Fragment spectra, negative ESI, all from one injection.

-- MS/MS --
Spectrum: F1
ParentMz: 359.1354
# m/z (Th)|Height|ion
197.046|100|C9H9O5-
59.014|96|C2H3O2-
138.032|92|C7H6O3-•
123.009|76|
182.022|59|C8H6O5-•
137.061|57|C8H9O2-
178.999|31|
91.019|25|
153.056|24|C8H9O3-
166.999|20|
135.009|12|
153.019|9|C7H5O4-
71.014|9|C3H3O2-
137.025|8|C7H5O3-
ID: Tentatively OCCc1ccc(OC2OC(CO)C(O)C(O)C2O)cc1 or a related isomer (C14H20O7, [M+CH3COO]-). (p = 0.64). CE 27.5.
Chance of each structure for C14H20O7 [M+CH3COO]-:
- OCCc1ccc(OC2OC(CO)C(O)C(O)C2O)cc1, p=0.64
- none of these, p=0.36

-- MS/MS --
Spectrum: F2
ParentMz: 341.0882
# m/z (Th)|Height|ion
135.045|100|C8H7O2-
179.035|69|C9H7O4-
134.038|8|
341.089|8|precursor
193.051|3|
59.014|2|
ID: [M-H]- of C15H18O9; probably Caffeic acid 3-glucoside, O=C(O)C=Cc1ccc(O)c(OC2OC(CO)C(O)C(O)C2O)c1 or a near isomer. (p = 0.87). CE 27.5.
Chance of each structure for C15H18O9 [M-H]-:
- Glucocaffeic acid, O=C(O)C=Cc1ccc(OC2OC(CO)C(O)C(O)C2O)c(O)c1, p=0.10
- Caffeic acid hexoside, O=C(C=Cc1ccc(O)c(O)c1)OC1OC(CO)C(O)C(O)C1O, p=0.10
- Caffeic acid 3-glucoside, O=C(O)C=Cc1ccc(O)c(OC2OC(CO)C(O)C(O)C2O)c1, p=0.06
- none of these, p=0.74

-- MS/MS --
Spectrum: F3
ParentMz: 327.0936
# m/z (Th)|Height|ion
191.056|100|C7H11O6-
327.094|56|precursor
59.014|50|C2H3O2-
87.009|40|C3H3O3-
135.030|38|C4H7O5-
73.029|30|C3H5O2-
172.994|29|C2H5O9-
75.009|28|C2H3O3-
145.062|27|
85.030|24|C4H5O2-
89.024|23|C3H5O3-
71.014|22|C3H3O2-
266.940|20|
284.950|20|
ID: Tentative composition C11H19O11-. (p = 0.63). CE 27.5.

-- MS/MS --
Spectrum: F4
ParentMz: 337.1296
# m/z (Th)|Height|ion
133.066|100|C9H9O-
132.058|4|
59.014|2|
131.050|2|
ID: Ion C17H21O7-, likely [M-H]- of C17H22O7; structure open. (p = 0.71). CE 27.5.
Chance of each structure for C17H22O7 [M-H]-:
- C=CCc1ccc(OC2OC(COC(C)=O)C(O)C(O)C2O)cc1, p=0.39
- none of these, p=0.61

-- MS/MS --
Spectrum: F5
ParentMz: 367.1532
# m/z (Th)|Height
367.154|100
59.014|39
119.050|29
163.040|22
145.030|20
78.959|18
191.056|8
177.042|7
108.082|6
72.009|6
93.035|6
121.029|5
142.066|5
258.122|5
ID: Low-mass fragments fit 142.066 C10H8N-, 108.082 C7H10N-, 93.035 C6H5O-, 72.009 C2H2NO2-, 59.014 C2H3O2-. CE 27.5.

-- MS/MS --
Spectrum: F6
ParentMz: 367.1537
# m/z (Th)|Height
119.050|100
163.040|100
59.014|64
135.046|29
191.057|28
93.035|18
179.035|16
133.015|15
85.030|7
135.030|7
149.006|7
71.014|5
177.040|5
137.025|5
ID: Low-mass fragments fit 93.035 C6H5O-, 85.030 C4H5O2-, 71.014 C3H3O2-, 59.014 C2H3O2-. Possible markers: 93.035 (phenolate). Tentative formulas, best first: C15H28O8P- (85% of fragment height); C14H27N2O7S- (88% of fragment height). CE 27.5.

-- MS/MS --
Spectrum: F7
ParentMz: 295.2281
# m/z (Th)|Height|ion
295.228|100|precursor
157.087|88|C8H13O3-
277.217|84|C18H29O2-
59.014|17|C2H3O2-
113.097|5|C7H13O-
ID: Tentatively the lipid FA 18:2;O (C18H32O3, [M-H]-). (p = 0.56). CE 27.5.

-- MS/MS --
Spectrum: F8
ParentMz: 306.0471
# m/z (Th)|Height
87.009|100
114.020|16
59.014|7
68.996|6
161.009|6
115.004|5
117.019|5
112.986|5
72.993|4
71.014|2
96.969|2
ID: Tentative formulas, best first: C10H12NO10- (81% of fragment height). Top candidate: [M-H]- of C10H13NO10. If C10H12NO10-: fragment formulas: 161.009 C5H5O6-, 117.019 C4H5O4-, 115.004 C4H3O4-, 114.020 C4H4NO3-, 87.009 C3H3O3-, 72.993 C2HO3-, 59.014 C2H3O2-. CE 27.5.

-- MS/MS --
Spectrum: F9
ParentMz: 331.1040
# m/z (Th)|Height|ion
153.020|100|C7H5O4-
168.043|33|C8H8O4-•
137.996|9|
125.025|9|C6H5O3-
110.001|7|
167.035|5|C8H7O4-
169.050|4|C8H9O4-
331.105|4|precursor
152.011|3|
168.007|2|
154.027|2|
139.004|2|
ID: Tentatively Koaburaside, COc1cc(OC2OC(CO)C(O)C(O)C2O)cc(OC)c1O or a related isomer (C14H20O9, [M-H]-). (p = 0.52). CE 27.5.
Chance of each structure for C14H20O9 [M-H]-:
- Koaburaside, COc1cc(OC2OC(CO)C(O)C(O)C2O)cc(OC)c1O, p=0.41
- Leonuriside A, COc1cc(O)cc(OC)c1OC1OC(CO)C(O)C(O)C1O, p=0.07
- none of these, p=0.52

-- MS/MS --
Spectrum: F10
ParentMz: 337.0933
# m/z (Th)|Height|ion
191.056|100|C7H11O6-
93.035|40|C6H5O-
173.046|29|C7H9O5-
119.050|21|C8H7O-
163.040|11|C9H7O3-
87.009|9|C3H3O3-
59.014|8|C2H3O2-
85.030|7|C4H5O2-
67.019|7|C4H3O-
111.045|6|C6H7O2-
337.094|5|precursor
71.014|3|
127.040|2|
69.035|2|
ID: Tentatively O=C(C=Cc1ccc(O)cc1)OC1CC(O)(C(=O)O)CC(O)C1O (C16H18O8, [M-H]-). Likely class: Organooxygen compounds. (p = 0.60). CE 27.5.
Chance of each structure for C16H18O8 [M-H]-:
- O=C(C=Cc1ccc(O)cc1)OC1CC(O)(C(=O)O)CC(O)C1O, p=0.60
- O=C(C=Cc1ccc(O)cc1)OC1(C(=O)O)CC(O)C(O)C(O)C1, p=0.08
- 4-P-Coumaroylquinic acid, O=C(C=Cc1ccc(O)cc1)OC1C(O)CC(O)(C(=O)O)CC1O, p=0.03
- none of these, p=0.29

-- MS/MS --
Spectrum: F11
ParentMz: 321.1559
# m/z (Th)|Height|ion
59.014|100|C2H3O2-
261.135|4|
ID: Ion C14H25O8-, likely [M-H]- of C14H26O8; structure open. (p = 0.71). CE 27.5.

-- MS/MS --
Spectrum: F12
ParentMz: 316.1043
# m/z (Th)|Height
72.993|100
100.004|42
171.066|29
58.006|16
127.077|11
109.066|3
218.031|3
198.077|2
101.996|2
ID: Tentative formulas, best first: C13H18NO8- (100% of fragment height). If C13H18NO8-: peaks explained: 171.066 C8H11O4-, 127.077 C7H11O2-, 100.004 C3H2NO3-, 72.993 C2HO3-. CE 27.5.

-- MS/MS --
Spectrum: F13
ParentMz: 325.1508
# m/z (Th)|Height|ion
59.014|100|C2H3O2-
265.130|10|C11H21O7-
161.045|5|C6H9O5-
101.025|4|C4H5O3-
71.014|4|C3H3O2-
85.030|2|
113.025|2|
ID: Ion C13H25O9-, likely [M+CH3COO]- of C11H22O7; structure open. (p = 0.86). CE 27.5.

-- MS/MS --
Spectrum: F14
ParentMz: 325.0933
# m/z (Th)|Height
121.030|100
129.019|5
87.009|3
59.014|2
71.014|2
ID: Tentative formulas, best first: C15H17O8- (100% of fragment height). Top candidate: [M-H]- of C15H18O8. If C15H17O8-: fragment formulas: 129.019 C5H5O4-, 121.030 C7H5O2-. CE 27.5.

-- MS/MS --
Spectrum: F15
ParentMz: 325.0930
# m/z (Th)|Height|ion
145.030|100|C9H5O2-
117.035|29|C8H5O-
59.014|9|C2H3O2-
163.040|6|C9H7O3-
119.050|5|C8H7O-
325.091|5|precursor
71.014|4|C3H3O2-
89.024|3|
187.040|2|
ID: Tentatively O=C(C=Cc1ccc(O)cc1)OC1C(O)OC(CO)C(O)C1O or a related isomer (C15H18O8, [M-H]-). (p = 0.52). CE 27.5.
Chance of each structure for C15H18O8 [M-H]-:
- O=C(C=Cc1ccc(O)cc1)OC1C(O)OC(CO)C(O)C1O, p=0.22
- O=C(C=Cc1ccc(O)cc1)OC1C(CO)OC(O)C(O)C1O, p=0.03
- none of these, p=0.75

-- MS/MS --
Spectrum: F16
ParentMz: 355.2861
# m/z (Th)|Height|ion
355.286|100|precursor
293.286|90|C20H37O-
337.276|22|C21H37O3-
ID: Tentatively Japanic acid, O=C(O)CCCCCCCCCCCCCCCCCCCC(=O)O or a related isomer (C21H40O4, [M-H]-). (p = 0.51). CE 27.5.
Chance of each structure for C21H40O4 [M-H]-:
- Japanic acid, O=C(O)CCCCCCCCCCCCCCCCCCCC(=O)O, p=0.39
- none of these, p=0.61

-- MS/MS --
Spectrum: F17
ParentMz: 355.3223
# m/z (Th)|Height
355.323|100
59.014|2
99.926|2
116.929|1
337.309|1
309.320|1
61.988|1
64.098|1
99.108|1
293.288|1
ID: Tentative composition C22H43O3-. CE 27.5.

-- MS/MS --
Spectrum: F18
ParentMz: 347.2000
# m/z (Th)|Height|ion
311.223|100|C18H31O4-
171.103|16|C9H15O3-
59.014|8|C2H3O2-
211.134|5|C12H19O3-
293.215|5|
197.119|4|C11H17O3-
193.152|3|
ID: Ion C18H32ClO4-, likely [M+Cl]- of C18H32O4; structure open. (p = 0.88). CE 27.5.

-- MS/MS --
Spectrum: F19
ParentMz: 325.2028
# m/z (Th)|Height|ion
325.203|100|precursor
171.103|53|C9H15O3-
209.119|48|C12H17O3-
59.014|26|C2H3O2-
307.192|20|C18H27O4-
83.050|18|C5H7O-
289.181|16|C18H25O3-
123.082|12|C8H11O-
57.035|12|C3H5O-
97.066|11|C6H9O-
71.051|11|C4H7O-
121.030|10|C7H5O2-
111.045|10|C6H7O2-
209.046|6|
ID: Tentatively the lipid FA 18:3;O3 (C18H30O5, [M-H]-). (p = 0.55). CE 27.5.

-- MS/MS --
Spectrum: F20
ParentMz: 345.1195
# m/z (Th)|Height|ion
123.045|100|C7H7O2-
121.030|43|C7H5O2-
59.014|34|C2H3O2-
93.035|8|C6H5O-
285.099|3|
ID: [M+CH3COO]- of C13H18O7; probably Salicin, OCc1ccccc1OC1OC(CO)C(O)C(O)C1O or a near isomer. (p = 0.75). CE 27.5.
Chance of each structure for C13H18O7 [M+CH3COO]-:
- Salicin, OCc1ccccc1OC1OC(CO)C(O)C(O)C1O, p=0.75
- 6-[[2-(hydroxymethyl)phenoxy]methyl]oxane-2,3,4,5-tetrol, OCc1ccccc1OCC1OC(O)C(O)C(O)C1O, p=0.03
- OCc1ccccc1OC1C(O)OC(CO)C(O)C1O, p=0.03
- none of these, p=0.19

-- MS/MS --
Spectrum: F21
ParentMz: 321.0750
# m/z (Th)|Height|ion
59.014|100|C2H3O2-
99.045|10|C5H7O2-
85.030|10|C4H5O2-
71.014|8|C3H3O2-
100.943|8|
116.922|8|
78.077|8|
ID: Tentative composition C13H18ClO7-. (p = 0.51). CE 27.5.

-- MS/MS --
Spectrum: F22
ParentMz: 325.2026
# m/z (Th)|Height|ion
171.103|100|C9H15O3-
135.082|83|C9H11O-
59.014|71|C2H3O2-
61.988|52|
125.097|24|C8H13O-
209.047|23|
92.108|22|
169.087|15|C9H13O3-
106.042|15|C7H6O-•
121.030|15|C7H5O2-
134.062|15|
245.190|14|
95.051|14|C6H7O-
164.072|14|
ID: Tentative composition C18H29O5-. (p = 0.82). CE 27.5.

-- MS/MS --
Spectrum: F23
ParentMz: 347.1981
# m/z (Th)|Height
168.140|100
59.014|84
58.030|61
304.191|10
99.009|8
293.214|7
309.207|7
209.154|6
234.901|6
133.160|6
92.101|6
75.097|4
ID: Low-mass fragments fit 168.140 C10H18NO-, 99.009 C4H3O3-, 59.014 C2H3O2-, 58.030 C2H4NO-. Tentative formulas, best first: C19H27N2O4- (66% of fragment height). CE 27.5.

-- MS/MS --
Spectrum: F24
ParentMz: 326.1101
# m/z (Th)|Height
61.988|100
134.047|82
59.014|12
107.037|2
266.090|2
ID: Tentative formulas, best first: C12H16N5O6- (91% of fragment height). If C12H16N5O6-: assigned ions: 134.047 C5H4N5-, 59.014 C2H3O2-. CE 27.5.

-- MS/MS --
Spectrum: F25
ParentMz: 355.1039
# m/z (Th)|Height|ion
121.030|100|C7H5O2-
355.104|37|precursor
89.024|33|C3H5O3-
135.045|29|C8H7O2-
59.014|11|C2H3O2-
71.014|9|C3H3O2-
85.030|3|
163.040|3|
ID: Ion C16H19O9-, likely [M-H]- of C16H20O9; structure open. (p = 0.72). CE 27.5.

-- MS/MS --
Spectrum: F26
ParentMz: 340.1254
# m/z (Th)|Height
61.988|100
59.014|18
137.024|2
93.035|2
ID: Low-mass fragments fit 59.014 C2H3O2-. Tentative formulas, best first: C12H22NO10- (95% of fragment height); C13H26NO5S2- (95% of fragment height). CE 27.5.

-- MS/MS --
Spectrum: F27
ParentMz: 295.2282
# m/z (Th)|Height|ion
295.228|100|precursor
277.218|23|C18H29O2-
195.139|23|C12H19O2-
59.014|8|C2H3O2-
183.139|5|C11H19O2-
98.956|4|
113.097|3|C7H13O-
72.005|1|
179.145|1|
270.264|1|
61.989|1|
ID: Tentatively the lipid FA 18:2;O (C18H32O3, [M-H]-). (p = 0.53). CE 27.5.

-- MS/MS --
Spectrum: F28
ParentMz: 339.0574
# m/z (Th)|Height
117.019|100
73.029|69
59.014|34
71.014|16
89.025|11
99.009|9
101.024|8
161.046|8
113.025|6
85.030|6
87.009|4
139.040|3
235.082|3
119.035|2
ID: Tentative formulas, best first: C11H15O12- (95% of fragment height); C12H19O7S2- (98% of fragment height). Top candidate: [M-H]- of C11H16O12. If C11H15O12-: fragments: 161.046 C6H9O5-, 117.019 C4H5O4-, 113.025 C5H5O3-, 101.024 C4H5O3-, 99.009 C4H3O3-, 89.025 C3H5O3-, 87.009 C3H3O3-, 85.030 C4H5O2-, 73.029 C3H5O2-, 71.014 C3H3O2-, 59.014 C2H3O2-. CE 27.5.

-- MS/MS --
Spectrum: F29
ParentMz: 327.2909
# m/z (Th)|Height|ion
59.014|100|C2H3O2-
327.291|63|precursor
287.844|3|
110.873|3|
ID: Ion C20H39O3-, likely [M-H]- of C20H40O3; structure open. (p = 0.71). CE 27.5.
Chance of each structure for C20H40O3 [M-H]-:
- 3-hydroxyeicosanoate, CCCCCCCCCCCCCCCCCC(O)CC(=O)O, p=0.14
- none of these, p=0.86

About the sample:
Organism listed for the study: Prunus persica
MS platform: Q Exactive
Dataset: Reference metabolome of Prunus persica, several tissues, redundant spectra removed
